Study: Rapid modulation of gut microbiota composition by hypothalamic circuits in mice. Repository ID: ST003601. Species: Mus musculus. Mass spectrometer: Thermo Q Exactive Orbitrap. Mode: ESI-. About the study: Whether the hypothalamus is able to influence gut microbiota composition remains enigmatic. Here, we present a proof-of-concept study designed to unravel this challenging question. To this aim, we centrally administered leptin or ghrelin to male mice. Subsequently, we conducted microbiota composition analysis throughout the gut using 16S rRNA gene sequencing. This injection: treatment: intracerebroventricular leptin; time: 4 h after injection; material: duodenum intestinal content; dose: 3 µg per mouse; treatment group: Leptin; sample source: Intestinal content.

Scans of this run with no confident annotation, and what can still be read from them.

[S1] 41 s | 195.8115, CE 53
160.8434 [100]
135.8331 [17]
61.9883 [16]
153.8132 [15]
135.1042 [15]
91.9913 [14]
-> Reads as inorganic or metal-containing ion.

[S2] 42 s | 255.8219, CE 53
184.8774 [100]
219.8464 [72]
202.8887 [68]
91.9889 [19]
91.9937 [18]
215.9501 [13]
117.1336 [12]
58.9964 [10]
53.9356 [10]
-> Reads as inorganic or metal-containing ion.

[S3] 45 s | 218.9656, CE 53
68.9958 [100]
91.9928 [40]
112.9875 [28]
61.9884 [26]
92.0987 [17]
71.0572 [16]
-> Ion formula probably C3H2ClF6O2-. This scan alone may not settle the call. Much of the strong signal is not assigned to this ion.

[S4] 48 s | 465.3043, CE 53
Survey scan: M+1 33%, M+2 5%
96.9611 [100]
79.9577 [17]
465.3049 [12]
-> Likely cholesterol sulfate, CC(C)CCCC(C)C1CCC2C3CC=C4CC(OS(=O)(=O)O)CCC4(C)C3CCC12C or a close isomer (C27H46O4S, [M-H]-). Class: Steroids and steroid derivatives. This scan alone may not settle the call.
Ranked candidates for C27H46O4S [M-H]-: cholesterol sulfate, CC(C)CCCC(C)C1CCC2C3CC=C4CC(OS(=O)(=O)O)CCC4(C)C3CCC12C 0.38; 5a-cholest-7-en-3b-ol sulfate, CC(C)CCCC(C)C1CCC2C3=CCC4CC(OS(=O)(=O)O)CCC4(C)C3CCC21C 0.11; other 0.51
Assigned peaks: 465.3049 C27H45O4S- (precursor); 96.9611 HO4S-

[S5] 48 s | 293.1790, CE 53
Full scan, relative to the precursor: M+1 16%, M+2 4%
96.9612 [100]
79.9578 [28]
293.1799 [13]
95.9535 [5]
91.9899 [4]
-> Tentatively Myristyl sulfate, CCCCCCCCCCCCCCOS(=O)(=O)O or a related isomer (C14H30O4S, [M-H]-). Class: Organic sulfuric acids and derivatives. This scan alone may not settle the call.
Ranked candidates for C14H30O4S [M-H]-: Myristyl sulfate, CCCCCCCCCCCCCCOS(=O)(=O)O 0.42; sodium-tetradecyl-sulfate, CCCCC(CC)CCC(CC(C)C)OS(=O)(=O)O 0.13; 7-methyltridecyl hydrogen sulfate, CCCCCCC(C)CCCCCCOS(=O)(=O)O 0.06; 5-methyltridecyl hydrogen sulfate, CCCCCCCCC(C)CCCCOS(=O)(=O)O 0.04; 6-methyltridecyl hydrogen sulfate, CCCCCCCC(C)CCCCCOS(=O)(=O)O 0.04; other 0.31
Assigned peaks: 293.1799 C14H29O4S- (precursor); 96.9612 HO4S-

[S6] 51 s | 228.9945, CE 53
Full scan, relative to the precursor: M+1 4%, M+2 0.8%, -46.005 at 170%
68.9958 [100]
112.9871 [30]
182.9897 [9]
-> Ion formula probably C4H3F6O4-.
Assigned peaks: 182.9897 C3HF6O2- (loss of CH2O2); 68.9958 CF3-

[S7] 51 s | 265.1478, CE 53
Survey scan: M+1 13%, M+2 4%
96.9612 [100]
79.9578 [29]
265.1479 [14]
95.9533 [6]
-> Reads as inorganic or metal-containing ion. This scan alone may not settle the call.

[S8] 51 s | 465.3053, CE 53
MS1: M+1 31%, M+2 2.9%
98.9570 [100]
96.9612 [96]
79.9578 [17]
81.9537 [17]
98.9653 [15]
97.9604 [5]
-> Ion formula probably C27H45O4S-. Much of the strong signal is not assigned to this ion.

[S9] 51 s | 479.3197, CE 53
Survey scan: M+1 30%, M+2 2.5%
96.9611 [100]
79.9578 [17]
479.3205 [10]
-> Ion C28H47O4S-, likely [M-H]- of C28H48O4S; structure open. Class: Steroids and steroid derivatives.
Assigned peaks: 479.3205 C28H47O4S- (precursor); 96.9611 HO4S-

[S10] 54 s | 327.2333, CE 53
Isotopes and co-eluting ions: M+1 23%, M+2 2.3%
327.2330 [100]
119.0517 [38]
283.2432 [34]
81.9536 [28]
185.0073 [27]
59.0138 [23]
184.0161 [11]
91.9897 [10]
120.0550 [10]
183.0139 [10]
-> Losses from the precursor: CO2 to 283.2432. Low-mass fragments fit 59.0138 C2H3O2-.

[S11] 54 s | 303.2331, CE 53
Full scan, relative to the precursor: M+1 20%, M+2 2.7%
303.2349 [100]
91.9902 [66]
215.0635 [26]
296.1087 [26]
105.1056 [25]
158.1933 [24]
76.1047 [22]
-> Ion formula probably C20H31O2-. This scan alone may not settle the call.

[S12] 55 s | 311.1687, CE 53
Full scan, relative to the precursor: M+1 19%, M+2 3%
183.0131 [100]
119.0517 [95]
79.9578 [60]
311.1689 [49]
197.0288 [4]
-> Likely C11-LAS, CCCCCCC(CCCC)c1ccc(S(=O)(=O)O)cc1 or a close isomer (C17H28O3S, [M-H]-). Class: Benzene and substituted derivatives.
Ranked candidates for C17H28O3S [M-H]-: 4-undecan-3-ylbenzenesulfonic acid, CCCCCCCCC(CC)c1ccc(S(=O)(=O)O)cc1 0.10; C11-LAS, CCCCCCC(CCCC)c1ccc(S(=O)(=O)O)cc1 0.07; 4-undecan-6-ylbenzenesulfonic acid, CCCCCC(CCCCC)c1ccc(S(=O)(=O)O)cc1 0.05; 4-undecan-2-ylbenzenesulfonic acid, CCCCCCCCCC(C)c1ccc(S(=O)(=O)O)cc1 0.04; other 0.74
Assigned peaks: 311.1689 C17H27O3S- (precursor); 197.0288 C9H9O3S-; 183.0131 C8H7O3S-

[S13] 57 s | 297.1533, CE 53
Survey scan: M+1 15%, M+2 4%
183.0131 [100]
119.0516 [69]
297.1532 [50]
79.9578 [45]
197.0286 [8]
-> Tentatively 4-decan-3-ylbenzenesulfonic acid, CCCCCCCC(CC)c1ccc(S(=O)(=O)O)cc1 or a related isomer (C16H26O3S, [M-H]-). Class: Benzene and substituted derivatives.
Ranked candidates for C16H26O3S [M-H]-: 4-decan-3-ylbenzenesulfonic acid, CCCCCCCC(CC)c1ccc(S(=O)(=O)O)cc1 0.26; 4-decan-5-ylbenzenesulfonic acid, CCCCCC(CCCC)c1ccc(S(=O)(=O)O)cc1 0.13; C10-LAS, CCCCCCC(CCC)c1ccc(S(=O)(=O)O)cc1 0.10; 4-decan-2-ylbenzenesulfonic acid, CCCCCCCCC(C)c1ccc(S(=O)(=O)O)cc1 0.09; other 0.42
Assigned peaks: 297.1532 C16H25O3S- (precursor); 197.0286 C9H9O3S-; 183.0131 C8H7O3S-

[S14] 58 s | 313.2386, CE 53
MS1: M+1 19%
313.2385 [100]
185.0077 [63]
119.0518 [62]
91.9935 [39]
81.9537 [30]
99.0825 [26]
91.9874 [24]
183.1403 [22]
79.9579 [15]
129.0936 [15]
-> Ion formula probably C18H33O4-. Another ion of the same compound would help confirm this. Much of the strong signal is not assigned to this ion.

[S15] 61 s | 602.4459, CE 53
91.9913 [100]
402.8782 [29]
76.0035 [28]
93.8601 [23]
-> Ion C33H64NO6S-, likely [M-H]- of C33H65NO6S; structure open. Class: Fatty Acyls. This scan alone may not settle the call.
Ranked candidates for C33H65NO6S [M-H]-: CCCCCCCCC=CCCCCC(O)C(=O)NC(CS(=O)(=O)O)C(O)CCCCCCCCCCCCCC 0.21; other 0.79
Assigned peaks: 76.0035 CH2NO3-

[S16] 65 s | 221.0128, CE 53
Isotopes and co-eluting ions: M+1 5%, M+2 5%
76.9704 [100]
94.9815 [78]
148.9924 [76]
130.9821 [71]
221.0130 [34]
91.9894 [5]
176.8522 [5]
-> Reads as inorganic or metal-containing ion.

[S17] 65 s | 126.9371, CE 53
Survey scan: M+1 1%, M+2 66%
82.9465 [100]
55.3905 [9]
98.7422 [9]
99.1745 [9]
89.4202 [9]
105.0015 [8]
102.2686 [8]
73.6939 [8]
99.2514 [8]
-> Reads as inorganic or metal-containing ion. This scan alone may not settle the call.

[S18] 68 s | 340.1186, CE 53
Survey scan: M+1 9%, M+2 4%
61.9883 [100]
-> Candidate ion formulas, none certain: C19H18NO5-, score 0.67; C11H22N3O7S-, score 0.09.

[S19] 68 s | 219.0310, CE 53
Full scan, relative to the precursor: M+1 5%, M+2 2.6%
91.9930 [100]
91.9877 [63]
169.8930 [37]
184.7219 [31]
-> Reads as inorganic or metal-containing ion. This scan alone may not settle the call.

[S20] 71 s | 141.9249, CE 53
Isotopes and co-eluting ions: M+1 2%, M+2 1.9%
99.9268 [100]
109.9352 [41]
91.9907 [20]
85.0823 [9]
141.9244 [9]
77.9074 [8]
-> Reads as inorganic or metal-containing ion. This scan alone may not settle the call.

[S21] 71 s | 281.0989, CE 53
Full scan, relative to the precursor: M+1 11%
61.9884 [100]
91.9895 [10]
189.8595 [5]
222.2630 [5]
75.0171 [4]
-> Ion formula probably C9H17N2O8-.

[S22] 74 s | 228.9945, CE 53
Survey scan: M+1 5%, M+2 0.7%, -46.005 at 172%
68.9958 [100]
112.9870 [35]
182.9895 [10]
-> The ion is C4H3F6O4-. Class: Organooxygen compounds.
Assigned peaks: 182.9895 C3HF6O2- (loss of CH2O2); 68.9958 CF3-

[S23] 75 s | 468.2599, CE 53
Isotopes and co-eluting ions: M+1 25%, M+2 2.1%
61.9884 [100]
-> Ion formula probably C24H38NO8-. This scan alone may not settle the call.

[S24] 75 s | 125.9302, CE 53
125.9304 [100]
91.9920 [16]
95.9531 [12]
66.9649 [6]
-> Reads as inorganic or metal-containing ion. This scan alone may not settle the call.

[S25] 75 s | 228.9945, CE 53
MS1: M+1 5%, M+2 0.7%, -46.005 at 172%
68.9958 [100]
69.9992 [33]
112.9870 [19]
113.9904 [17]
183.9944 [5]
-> The ion is C4H3F6O4-. Class: Organooxygen compounds. This scan alone may not settle the call.
Assigned peaks: 68.9958 CF3-

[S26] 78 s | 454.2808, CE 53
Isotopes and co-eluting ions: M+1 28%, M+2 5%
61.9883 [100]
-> Ion formula probably C24H40NO7-. This scan alone may not settle the call.

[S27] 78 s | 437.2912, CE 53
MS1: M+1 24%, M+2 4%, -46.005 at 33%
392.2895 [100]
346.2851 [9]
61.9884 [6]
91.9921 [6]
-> The ion is C25H41O6-. Another ion of the same compound would help confirm this.

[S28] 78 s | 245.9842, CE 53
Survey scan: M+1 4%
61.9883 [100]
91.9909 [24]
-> Candidate ion formulas, none certain: C4H9NO7PS-, score 0.36.

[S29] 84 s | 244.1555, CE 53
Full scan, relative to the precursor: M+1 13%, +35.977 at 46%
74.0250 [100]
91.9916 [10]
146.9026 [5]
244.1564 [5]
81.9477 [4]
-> Ion C12H22NO4-, likely [M-H]- of C12H23NO4; structure open. Class: Carboxylic acids and derivatives.
Assigned peaks: 244.1564 C12H22NO4- (precursor); 74.0250 C2H4NO2-

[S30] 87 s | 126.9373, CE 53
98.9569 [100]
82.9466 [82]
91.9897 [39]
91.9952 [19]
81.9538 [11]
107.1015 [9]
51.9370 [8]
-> Reads as inorganic or metal-containing ion.

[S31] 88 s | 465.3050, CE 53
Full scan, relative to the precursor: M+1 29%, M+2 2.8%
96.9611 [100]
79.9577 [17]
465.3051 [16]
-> Likely cholesterol sulfate, CC(C)CCCC(C)C1CCC2C3CC=C4CC(OS(=O)(=O)O)CCC4(C)C3CCC12C or a close isomer (C27H46O4S, [M-H]-). Class: Steroids and steroid derivatives. This scan alone may not settle the call.
Ranked candidates for C27H46O4S [M-H]-: cholesterol sulfate, CC(C)CCCC(C)C1CCC2C3CC=C4CC(OS(=O)(=O)O)CCC4(C)C3CCC12C 0.42; other 0.58
Assigned peaks: 465.3051 C27H45O4S- (precursor); 96.9611 HO4S-

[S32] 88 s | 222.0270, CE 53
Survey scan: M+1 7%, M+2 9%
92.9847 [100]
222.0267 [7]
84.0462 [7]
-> Reads as inorganic or metal-containing ion. This scan alone may not settle the call.

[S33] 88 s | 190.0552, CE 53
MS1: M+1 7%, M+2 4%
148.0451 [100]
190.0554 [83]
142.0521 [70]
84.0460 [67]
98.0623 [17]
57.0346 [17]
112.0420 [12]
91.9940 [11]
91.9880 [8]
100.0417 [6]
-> Losses from the precursor: C2H2O to 148.0451, CH4S to 142.0521. Low-mass fragments fit 84.0460 C4H6NO-, 57.0346 C3H5O-.

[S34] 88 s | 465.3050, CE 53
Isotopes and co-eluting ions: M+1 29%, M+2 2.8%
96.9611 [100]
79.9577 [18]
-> Likely cholesterol sulfate, CC(C)CCCC(C)C1CCC2C3CC=C4CC(OS(=O)(=O)O)CCC4(C)C3CCC12C or a close isomer (C27H46O4S, [M-H]-). Class: Steroids and steroid derivatives. This scan alone may not settle the call.
Ranked candidates for C27H46O4S [M-H]-: cholesterol sulfate, CC(C)CCCC(C)C1CCC2C3CC=C4CC(OS(=O)(=O)O)CCC4(C)C3CCC12C 0.46; other 0.54
Assigned peaks: 96.9611 HO4S-
